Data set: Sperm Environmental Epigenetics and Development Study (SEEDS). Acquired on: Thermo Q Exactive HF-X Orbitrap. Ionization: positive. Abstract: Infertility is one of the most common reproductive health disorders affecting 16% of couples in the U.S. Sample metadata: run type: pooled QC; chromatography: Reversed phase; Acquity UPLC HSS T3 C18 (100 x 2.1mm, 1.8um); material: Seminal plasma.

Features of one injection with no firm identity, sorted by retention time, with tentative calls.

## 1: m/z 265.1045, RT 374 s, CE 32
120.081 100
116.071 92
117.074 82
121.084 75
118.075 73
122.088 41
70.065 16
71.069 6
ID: Small ions: 120.081 C8H10N+, 116.071 C5H10NO2+, 70.065 C4H8N+. Commonly read as 120.081 (phenylalanine immonium), 70.065 (proline immonium), though other structures fit. The spectrum may be mixed.

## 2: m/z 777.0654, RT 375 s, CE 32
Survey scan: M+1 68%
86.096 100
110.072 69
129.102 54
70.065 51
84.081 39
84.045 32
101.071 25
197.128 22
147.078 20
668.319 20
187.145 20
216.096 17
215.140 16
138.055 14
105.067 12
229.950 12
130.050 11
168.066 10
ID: Small ions: 168.066 C8H10NO3+, 138.055 C7H8NO2+, 130.050 C5H8NO3+, 129.102 C6H13N2O+, 110.072 C5H8N3+, 101.071 C4H9N2O+, 86.096 C5H12N+, 84.081 C5H10N+, 84.045 C4H6NO+, 70.065 C4H8N+. Commonly read as 110.072 (histidine immonium), 86.096 (leucine or isoleucine immonium), 84.081 (lysine or pipecolate immonium), though other structures fit.

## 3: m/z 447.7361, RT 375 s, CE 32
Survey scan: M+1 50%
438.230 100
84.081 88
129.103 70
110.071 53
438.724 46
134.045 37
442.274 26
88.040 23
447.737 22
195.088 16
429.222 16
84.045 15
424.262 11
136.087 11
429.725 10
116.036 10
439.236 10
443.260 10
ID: Small ions: 136.087 C7H10N3+, 129.103 C6H13N2O+, 110.071 C5H8N3+, 88.040 C3H6NO2+, 84.081 C5H10N+, 84.045 C4H6NO+. Commonly read as 110.071 (histidine immonium), 84.081 (lysine or pipecolate immonium), though other structures fit.

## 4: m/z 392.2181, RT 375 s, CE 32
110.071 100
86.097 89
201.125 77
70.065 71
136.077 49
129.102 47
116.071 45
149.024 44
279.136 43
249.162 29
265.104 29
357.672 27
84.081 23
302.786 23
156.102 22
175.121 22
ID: Small ions: 156.102 C8H14NO2+, 129.102 C6H13N2O+, 110.071 C5H8N3+, 86.097 C5H12N+, 84.081 C5H10N+, 70.065 C4H8N+. Commonly read as 110.071 (histidine immonium), 86.097 (leucine or isoleucine immonium), 84.081 (lysine or pipecolate immonium), though other structures fit. The spectrum may be mixed.

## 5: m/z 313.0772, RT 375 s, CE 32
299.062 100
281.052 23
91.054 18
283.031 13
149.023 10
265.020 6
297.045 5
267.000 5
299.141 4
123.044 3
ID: Losses from the precursor: CH4O to 281.052. Small ions: 91.054 C7H7+. Commonly read as 91.054 (benzyl or tropylium), though other structures fit.

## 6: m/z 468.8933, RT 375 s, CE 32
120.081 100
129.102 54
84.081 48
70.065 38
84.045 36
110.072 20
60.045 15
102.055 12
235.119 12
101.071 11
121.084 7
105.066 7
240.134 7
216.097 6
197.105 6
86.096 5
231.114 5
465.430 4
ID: Small ions: 129.102 C6H13N2O+, 120.081 C8H10N+, 110.072 C5H8N3+, 105.066 C3H9N2O2+, 102.055 C4H8NO2+, 101.071 C4H9N2O+, 86.096 C5H12N+, 84.081 C5H10N+, 84.045 C4H6NO+, 70.065 C4H8N+, 60.045 C2H6NO+. Commonly read as 120.081 (phenylalanine immonium), 110.072 (histidine immonium), 84.081 (lysine or pipecolate immonium), though other structures fit.

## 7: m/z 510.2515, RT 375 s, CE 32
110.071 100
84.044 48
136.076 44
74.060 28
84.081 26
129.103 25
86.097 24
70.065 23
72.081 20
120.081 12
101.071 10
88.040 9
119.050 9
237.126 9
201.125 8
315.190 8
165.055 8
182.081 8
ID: Small ions: 136.076 C8H10NO+, 129.103 C6H13N2O+, 120.081 C8H10N+, 110.071 C5H8N3+, 101.071 C4H9N2O+, 88.040 C3H6NO2+, 86.097 C5H12N+, 84.081 C5H10N+, 84.044 C4H6NO+, 74.060 C3H8NO+, 72.081 C4H10N+, 70.065 C4H8N+. Commonly read as 136.076 (tyrosine immonium), 110.071 (histidine immonium), 86.097 (leucine or isoleucine immonium), though other structures fit. The spectrum may be mixed.

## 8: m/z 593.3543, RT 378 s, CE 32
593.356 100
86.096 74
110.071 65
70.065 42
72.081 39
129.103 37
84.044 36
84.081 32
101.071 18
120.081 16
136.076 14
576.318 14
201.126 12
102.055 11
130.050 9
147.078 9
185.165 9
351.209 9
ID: Small ions: 136.076 C8H10NO+, 130.050 C5H8NO3+, 129.103 C6H13N2O+, 120.081 C8H10N+, 110.071 C5H8N3+, 102.055 C4H8NO2+, 101.071 C4H9N2O+, 86.096 C5H12N+, 84.081 C5H10N+, 84.044 C4H6NO+, 72.081 C4H10N+, 70.065 C4H8N+. Commonly read as 136.076 (tyrosine immonium), 120.081 (phenylalanine immonium), 110.071 (histidine immonium), though other structures fit. Formula candidates: C30H49N4O8+ 0.34. The spectrum may be mixed.

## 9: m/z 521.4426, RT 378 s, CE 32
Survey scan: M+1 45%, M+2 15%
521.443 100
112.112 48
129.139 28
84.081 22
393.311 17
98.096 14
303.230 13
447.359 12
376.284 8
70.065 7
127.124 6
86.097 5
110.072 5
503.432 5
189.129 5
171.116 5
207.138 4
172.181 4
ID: Losses from the precursor: H2O to 503.432. Formula candidates: C30H57N4O3+ 0.89. The first would be C30H56N4O3 as [M+H]+. If C30H57N4O3+: fragments: 503.432 C30H55N4O2+, 447.359 C27H47N2O3+, 393.311 C23H41N2O3+, 376.284 C23H38NO3+, 207.138 C13H19O2+, 172.181 C9H22N3+, 129.139 C7H17N2+, 127.124 C7H15N2+, 112.112 C7H14N+, 110.072 C5H8N3+, 98.096 C6H12N+, 86.097 C5H12N+, 84.081 C5H10N+, 70.065 C4H8N+.

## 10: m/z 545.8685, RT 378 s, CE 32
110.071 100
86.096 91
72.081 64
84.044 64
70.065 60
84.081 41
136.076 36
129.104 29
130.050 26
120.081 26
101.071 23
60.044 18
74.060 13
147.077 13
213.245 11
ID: Small ions: 147.077 C5H11N2O3+, 136.076 C8H10NO+, 130.050 C5H8NO3+, 120.081 C8H10N+, 110.071 C5H8N3+, 101.071 C4H9N2O+, 86.096 C5H12N+, 84.081 C5H10N+, 84.044 C4H6NO+, 74.060 C3H8NO+, 72.081 C4H10N+, 70.065 C4H8N+, 60.044 C2H6NO+. Commonly read as 136.076 (tyrosine immonium), 120.081 (phenylalanine immonium), 110.071 (histidine immonium), though other structures fit.

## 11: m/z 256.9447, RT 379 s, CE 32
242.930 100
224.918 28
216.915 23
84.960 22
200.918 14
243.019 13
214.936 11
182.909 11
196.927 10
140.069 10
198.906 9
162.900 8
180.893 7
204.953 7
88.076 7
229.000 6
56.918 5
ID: Reads as inorganic or metal-containing ion.

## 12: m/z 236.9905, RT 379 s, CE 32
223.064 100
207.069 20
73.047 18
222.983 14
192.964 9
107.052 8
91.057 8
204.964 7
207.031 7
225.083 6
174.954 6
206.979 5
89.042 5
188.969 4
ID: Reads as siloxane background ion. The spectrum may be mixed.

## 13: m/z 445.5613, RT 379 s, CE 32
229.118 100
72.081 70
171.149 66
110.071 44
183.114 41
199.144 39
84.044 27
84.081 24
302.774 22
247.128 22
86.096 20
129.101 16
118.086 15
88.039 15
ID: Small ions: 171.149 C9H19N2O+, 118.086 C5H12NO2+, 110.071 C5H8N3+, 86.096 C5H12N+, 84.081 C5H10N+, 84.044 C4H6NO+, 72.081 C4H10N+. Commonly read as 110.071 (histidine immonium), 86.096 (leucine or isoleucine immonium), 84.081 (lysine or pipecolate immonium), though other structures fit. The spectrum may be mixed.

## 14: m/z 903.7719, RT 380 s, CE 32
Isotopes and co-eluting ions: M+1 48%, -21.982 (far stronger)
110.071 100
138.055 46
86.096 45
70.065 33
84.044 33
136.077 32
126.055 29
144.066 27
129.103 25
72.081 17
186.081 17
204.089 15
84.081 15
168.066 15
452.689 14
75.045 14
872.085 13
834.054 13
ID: Small ions: 168.066 C8H10NO3+, 144.066 C6H10NO3+, 138.055 C7H8NO2+, 129.103 C6H13N2O+, 126.055 C6H8NO2+, 110.071 C5H8N3+, 86.096 C5H12N+, 84.081 C5H10N+, 84.044 C4H6NO+, 75.045 C3H7O2+, 72.081 C4H10N+, 70.065 C4H8N+. Commonly read as 110.071 (histidine immonium), 86.096 (leucine or isoleucine immonium), 84.044 (glutamate or glutamine fragment), though other structures fit.

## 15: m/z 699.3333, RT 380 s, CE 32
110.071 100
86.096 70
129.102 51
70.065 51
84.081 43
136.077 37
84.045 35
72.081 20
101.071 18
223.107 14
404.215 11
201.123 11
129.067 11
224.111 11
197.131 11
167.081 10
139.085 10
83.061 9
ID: Small ions: 110.071 C5H8N3+, 101.071 C4H9N2O+, 86.096 C5H12N+, 84.081 C5H10N+, 84.045 C4H6NO+, 83.061 C4H7N2+, 72.081 C4H10N+, 70.065 C4H8N+. Commonly read as 110.071 (histidine immonium), 86.096 (leucine or isoleucine immonium), 84.081 (lysine or pipecolate immonium), though other structures fit. The spectrum may be mixed.

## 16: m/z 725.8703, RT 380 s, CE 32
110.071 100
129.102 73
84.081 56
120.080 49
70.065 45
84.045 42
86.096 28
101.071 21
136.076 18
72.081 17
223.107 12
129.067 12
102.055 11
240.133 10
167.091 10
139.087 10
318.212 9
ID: Small ions: 139.087 C7H11N2O+, 136.076 C8H10NO+, 129.102 C6H13N2O+, 110.071 C5H8N3+, 102.055 C4H8NO2+, 101.071 C4H9N2O+, 86.096 C5H12N+, 84.081 C5H10N+, 84.045 C4H6NO+, 72.081 C4H10N+, 70.065 C4H8N+. Commonly read as 136.076 (tyrosine immonium), 110.071 (histidine immonium), 86.096 (leucine or isoleucine immonium), though other structures fit.

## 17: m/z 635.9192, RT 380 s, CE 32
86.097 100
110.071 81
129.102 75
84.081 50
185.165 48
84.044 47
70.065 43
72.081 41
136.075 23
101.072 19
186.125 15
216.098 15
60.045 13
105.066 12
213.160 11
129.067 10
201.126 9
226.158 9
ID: Small ions: 129.102 C6H13N2O+, 110.071 C5H8N3+, 105.066 C3H9N2O2+, 86.097 C5H12N+, 84.081 C5H10N+, 84.044 C4H6NO+, 72.081 C4H10N+, 70.065 C4H8N+, 60.045 C2H6NO+. Commonly read as 110.071 (histidine immonium), 86.097 (leucine or isoleucine immonium), 84.081 (lysine or pipecolate immonium), though other structures fit. The spectrum may be mixed.

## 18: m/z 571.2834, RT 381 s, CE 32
110.071 100 C5H8N3+
120.081 71 C8H10N+
84.044 49 C4H6NO+
129.103 47 C6H13N2O+
84.081 34 C5H10N+
70.065 31 C4H8N+
86.097 22 C5H12N+
136.076 17 C8H10NO+
101.071 17 C4H9N2O+
60.045 13 C2H6NO+
72.081 12 C4H10N+
209.141 11 C12H19NO2+•
102.055 10 C4H8NO2+
235.120 9 C11H15N4O2+
105.066 7 C3H9N2O2+
182.081 7 C9H12NO3+
201.125 6
216.100 6 C9H10N7+
ID: C23H39N8O9+; most likely C23H38N8O9 as [M+H]+. No structure assigned. A better scan would help confirm this. The spectrum may be mixed.

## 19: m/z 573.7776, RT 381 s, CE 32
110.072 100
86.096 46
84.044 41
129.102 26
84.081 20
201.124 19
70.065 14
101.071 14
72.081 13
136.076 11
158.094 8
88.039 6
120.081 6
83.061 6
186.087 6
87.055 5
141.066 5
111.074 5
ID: Small ions: 141.066 C6H9N2O2+, 136.076 C8H10NO+, 129.102 C6H13N2O+, 120.081 C8H10N+, 110.072 C5H8N3+, 101.071 C4H9N2O+, 88.039 C3H6NO2+, 87.055 C3H7N2O+, 86.096 C5H12N+, 84.081 C5H10N+, 84.044 C4H6NO+, 72.081 C4H10N+, 70.065 C4H8N+. Commonly read as 110.072 (histidine immonium), 86.096 (leucine or isoleucine immonium), 84.081 (lysine or pipecolate immonium), though other structures fit. The spectrum may be mixed.

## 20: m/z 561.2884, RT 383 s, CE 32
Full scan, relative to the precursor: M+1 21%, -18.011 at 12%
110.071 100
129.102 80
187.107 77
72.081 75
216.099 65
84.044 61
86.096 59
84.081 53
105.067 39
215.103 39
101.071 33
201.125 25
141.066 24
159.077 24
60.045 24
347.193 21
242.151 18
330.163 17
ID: Small ions: 159.077 C6H11N2O3+, 141.066 C6H9N2O2+, 129.102 C6H13N2O+, 110.071 C5H8N3+, 105.067 C3H9N2O2+, 101.071 C4H9N2O+, 86.096 C5H12N+, 84.081 C5H10N+, 84.044 C4H6NO+, 72.081 C4H10N+, 60.045 C2H6NO+. Commonly read as 110.071 (histidine immonium), 86.096 (leucine or isoleucine immonium), 84.081 (lysine or pipecolate immonium), though other structures fit. Formula candidates: C23H41N6O10+ 0.13.

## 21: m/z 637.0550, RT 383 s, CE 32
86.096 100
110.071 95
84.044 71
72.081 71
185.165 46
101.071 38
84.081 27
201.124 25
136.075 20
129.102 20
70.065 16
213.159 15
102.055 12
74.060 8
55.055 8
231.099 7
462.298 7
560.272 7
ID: Small ions: 129.102 C6H13N2O+, 110.071 C5H8N3+, 102.055 C4H8NO2+, 101.071 C4H9N2O+, 86.096 C5H12N+, 84.081 C5H10N+, 84.044 C4H6NO+, 74.060 C3H8NO+, 72.081 C4H10N+, 70.065 C4H8N+, 55.055 C4H7+. Commonly read as 110.071 (histidine immonium), 86.096 (leucine or isoleucine immonium), 84.081 (lysine or pipecolate immonium), though other structures fit. Formula candidates: C15H23N6O18P2+ 0.44. The spectrum may be mixed.

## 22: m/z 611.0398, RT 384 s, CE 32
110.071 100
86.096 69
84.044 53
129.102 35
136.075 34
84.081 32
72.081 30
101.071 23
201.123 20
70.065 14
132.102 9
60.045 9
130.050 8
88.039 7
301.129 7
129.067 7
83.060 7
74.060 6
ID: Small ions: 132.102 C6H14NO2+, 130.050 C5H8NO3+, 129.102 C6H13N2O+, 110.071 C5H8N3+, 101.071 C4H9N2O+, 86.096 C5H12N+, 84.081 C5H10N+, 84.044 C4H6NO+, 83.060 C4H7N2+, 74.060 C3H8NO+, 72.081 C4H10N+, 70.065 C4H8N+, 60.045 C2H6NO+. Commonly read as 110.071 (histidine immonium), 86.096 (leucine or isoleucine immonium), 84.081 (lysine or pipecolate immonium), though other structures fit. The spectrum may be mixed.

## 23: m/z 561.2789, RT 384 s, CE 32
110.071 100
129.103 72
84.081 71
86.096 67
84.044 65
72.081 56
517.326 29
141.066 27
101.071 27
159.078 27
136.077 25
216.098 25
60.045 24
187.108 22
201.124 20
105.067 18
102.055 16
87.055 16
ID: Small ions: 141.066 C6H9N2O2+, 129.103 C6H13N2O+, 110.071 C5H8N3+, 102.055 C4H8NO2+, 101.071 C4H9N2O+, 87.055 C3H7N2O+, 86.096 C5H12N+, 84.081 C5H10N+, 84.044 C4H6NO+, 72.081 C4H10N+, 60.045 C2H6NO+. Commonly read as 110.071 (histidine immonium), 86.096 (leucine or isoleucine immonium), 84.081 (lysine or pipecolate immonium), though other structures fit. The spectrum may be mixed.

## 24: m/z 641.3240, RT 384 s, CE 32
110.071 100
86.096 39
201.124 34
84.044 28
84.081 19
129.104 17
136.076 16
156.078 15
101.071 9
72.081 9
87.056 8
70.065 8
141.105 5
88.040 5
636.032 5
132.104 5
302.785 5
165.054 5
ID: Small ions: 136.076 C8H10NO+, 110.071 C5H8N3+, 101.071 C4H9N2O+, 88.040 C3H6NO2+, 86.096 C5H12N+, 84.081 C5H10N+, 84.044 C4H6NO+, 72.081 C4H10N+, 70.065 C4H8N+. Commonly read as 136.076 (tyrosine immonium), 110.071 (histidine immonium), 86.096 (leucine or isoleucine immonium), though other structures fit. The spectrum may be mixed.

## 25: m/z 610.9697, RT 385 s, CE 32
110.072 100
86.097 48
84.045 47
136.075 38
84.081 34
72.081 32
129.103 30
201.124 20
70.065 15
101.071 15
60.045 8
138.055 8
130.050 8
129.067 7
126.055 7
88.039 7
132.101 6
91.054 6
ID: Small ions: 138.055 C7H8NO2+, 130.050 C5H8NO3+, 129.103 C6H13N2O+, 126.055 C6H8NO2+, 110.072 C5H8N3+, 101.071 C4H9N2O+, 91.054 C7H7+, 88.039 C3H6NO2+, 86.097 C5H12N+, 84.081 C5H10N+, 84.045 C4H6NO+, 72.081 C4H10N+, 70.065 C4H8N+. Commonly read as 110.072 (histidine immonium), 86.097 (leucine or isoleucine immonium), 84.081 (lysine or pipecolate immonium), though other structures fit. The spectrum may be mixed.
